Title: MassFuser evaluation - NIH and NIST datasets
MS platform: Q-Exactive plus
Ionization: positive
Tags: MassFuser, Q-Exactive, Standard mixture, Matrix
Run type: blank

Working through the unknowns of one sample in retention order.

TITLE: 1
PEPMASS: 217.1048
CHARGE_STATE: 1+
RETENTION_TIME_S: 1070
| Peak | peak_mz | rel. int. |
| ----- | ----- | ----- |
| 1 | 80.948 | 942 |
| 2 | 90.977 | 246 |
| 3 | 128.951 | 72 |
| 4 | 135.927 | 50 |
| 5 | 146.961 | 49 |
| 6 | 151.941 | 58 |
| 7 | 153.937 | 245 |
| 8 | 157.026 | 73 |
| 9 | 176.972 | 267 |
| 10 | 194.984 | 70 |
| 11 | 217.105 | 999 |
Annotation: Reads as inorganic or metal-containing ion. (p = 0.80)

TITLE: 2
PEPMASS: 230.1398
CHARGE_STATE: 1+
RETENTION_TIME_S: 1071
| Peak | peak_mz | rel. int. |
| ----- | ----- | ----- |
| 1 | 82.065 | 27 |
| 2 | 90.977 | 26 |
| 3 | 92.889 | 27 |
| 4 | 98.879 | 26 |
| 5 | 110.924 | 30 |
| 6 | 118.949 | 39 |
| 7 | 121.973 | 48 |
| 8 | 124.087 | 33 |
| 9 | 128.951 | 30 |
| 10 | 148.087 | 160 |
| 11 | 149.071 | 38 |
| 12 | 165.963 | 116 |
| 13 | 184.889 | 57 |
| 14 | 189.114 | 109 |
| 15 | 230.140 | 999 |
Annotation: Ion formula probably C12H16N5+. A better scan would help confirm this.

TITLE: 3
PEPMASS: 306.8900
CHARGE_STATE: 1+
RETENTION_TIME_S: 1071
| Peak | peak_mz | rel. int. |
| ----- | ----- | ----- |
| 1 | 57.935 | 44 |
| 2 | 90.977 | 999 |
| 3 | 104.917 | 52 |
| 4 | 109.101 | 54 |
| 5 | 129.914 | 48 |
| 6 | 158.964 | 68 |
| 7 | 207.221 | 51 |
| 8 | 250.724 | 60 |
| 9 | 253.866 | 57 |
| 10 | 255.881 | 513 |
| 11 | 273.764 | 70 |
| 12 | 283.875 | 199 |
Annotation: Reads as inorganic or metal-containing ion. (p = 0.80)

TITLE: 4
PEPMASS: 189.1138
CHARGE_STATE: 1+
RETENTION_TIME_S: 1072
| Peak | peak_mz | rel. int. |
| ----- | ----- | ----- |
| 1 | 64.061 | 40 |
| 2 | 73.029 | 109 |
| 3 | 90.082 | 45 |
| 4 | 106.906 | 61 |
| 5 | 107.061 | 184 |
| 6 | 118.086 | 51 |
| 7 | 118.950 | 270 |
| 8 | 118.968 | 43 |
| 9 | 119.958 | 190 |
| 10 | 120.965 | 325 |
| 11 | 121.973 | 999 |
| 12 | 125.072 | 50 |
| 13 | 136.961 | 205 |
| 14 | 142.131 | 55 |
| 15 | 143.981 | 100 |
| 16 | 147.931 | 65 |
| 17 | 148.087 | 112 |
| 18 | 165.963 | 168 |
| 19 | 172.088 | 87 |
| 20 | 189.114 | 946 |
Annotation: Ion formula probably C10H13N4+. A better scan would help confirm this. Much of the strong signal is not assigned to this ion.

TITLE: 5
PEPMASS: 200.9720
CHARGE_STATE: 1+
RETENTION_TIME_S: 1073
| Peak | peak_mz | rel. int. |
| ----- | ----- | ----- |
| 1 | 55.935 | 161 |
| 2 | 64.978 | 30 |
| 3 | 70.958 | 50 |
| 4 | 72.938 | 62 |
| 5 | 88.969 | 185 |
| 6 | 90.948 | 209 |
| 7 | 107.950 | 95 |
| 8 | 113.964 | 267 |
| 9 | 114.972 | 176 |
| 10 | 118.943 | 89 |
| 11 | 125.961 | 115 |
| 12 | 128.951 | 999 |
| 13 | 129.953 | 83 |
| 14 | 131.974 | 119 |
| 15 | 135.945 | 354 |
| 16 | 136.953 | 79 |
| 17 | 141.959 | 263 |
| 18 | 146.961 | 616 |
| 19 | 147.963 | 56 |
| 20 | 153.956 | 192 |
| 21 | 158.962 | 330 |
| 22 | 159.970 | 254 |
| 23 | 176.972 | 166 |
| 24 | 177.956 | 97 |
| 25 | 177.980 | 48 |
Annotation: Reads as inorganic or metal-containing ion. (p = 0.80)

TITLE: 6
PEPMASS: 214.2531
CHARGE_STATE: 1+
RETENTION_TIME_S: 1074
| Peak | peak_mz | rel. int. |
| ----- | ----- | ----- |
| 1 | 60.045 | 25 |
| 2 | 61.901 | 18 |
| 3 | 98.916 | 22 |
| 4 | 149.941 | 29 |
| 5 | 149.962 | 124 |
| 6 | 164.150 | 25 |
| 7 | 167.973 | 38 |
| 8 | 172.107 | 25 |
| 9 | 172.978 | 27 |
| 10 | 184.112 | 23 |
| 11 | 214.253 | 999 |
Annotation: Ion formula probably C14H32N+.

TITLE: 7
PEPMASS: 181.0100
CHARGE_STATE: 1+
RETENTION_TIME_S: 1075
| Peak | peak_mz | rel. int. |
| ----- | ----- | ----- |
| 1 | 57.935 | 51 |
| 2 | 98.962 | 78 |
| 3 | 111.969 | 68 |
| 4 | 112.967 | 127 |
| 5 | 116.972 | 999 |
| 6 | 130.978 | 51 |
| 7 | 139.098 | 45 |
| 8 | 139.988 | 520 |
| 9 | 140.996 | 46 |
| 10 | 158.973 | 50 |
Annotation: Reads as inorganic or metal-containing ion. A better scan would help confirm this. (p = 0.78)

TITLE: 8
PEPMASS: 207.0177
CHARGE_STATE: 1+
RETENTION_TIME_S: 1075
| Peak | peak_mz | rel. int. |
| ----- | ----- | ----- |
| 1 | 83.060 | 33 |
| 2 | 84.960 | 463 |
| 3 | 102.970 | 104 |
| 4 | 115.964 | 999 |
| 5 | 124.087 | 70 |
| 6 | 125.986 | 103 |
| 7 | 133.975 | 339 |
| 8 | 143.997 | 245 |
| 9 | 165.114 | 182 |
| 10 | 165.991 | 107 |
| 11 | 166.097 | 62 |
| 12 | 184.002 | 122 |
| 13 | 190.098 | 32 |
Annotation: Reads as inorganic or metal-containing ion. (p = 0.80)
